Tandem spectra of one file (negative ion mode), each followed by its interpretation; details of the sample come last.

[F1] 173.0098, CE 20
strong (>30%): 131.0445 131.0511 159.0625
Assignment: Ion formula probably C6H5O6-. A better scan would help confirm this. Much of the strong signal is not assigned to this ion. RT = 0.3 min

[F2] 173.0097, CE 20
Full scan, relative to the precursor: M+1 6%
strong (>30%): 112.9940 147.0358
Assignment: Ion formula probably C6H5O6-. A better scan would help confirm this. Much of the strong signal is not assigned to this ion. RT = 0.3 min

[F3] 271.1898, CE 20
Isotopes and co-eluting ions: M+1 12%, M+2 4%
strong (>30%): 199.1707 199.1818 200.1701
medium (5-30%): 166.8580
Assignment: Ion formula probably C15H27O4-. Much of the strong signal is not assigned to this ion. RT = 1.8 min

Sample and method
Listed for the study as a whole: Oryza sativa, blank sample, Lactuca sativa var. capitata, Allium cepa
Instrument: Waters Xevo G2 Q-Tof
Sample metadata: organism: Lactuca sativa var. crispa; tissue: leaf, stem; growth med: soil (promix and vermiculite)
Study: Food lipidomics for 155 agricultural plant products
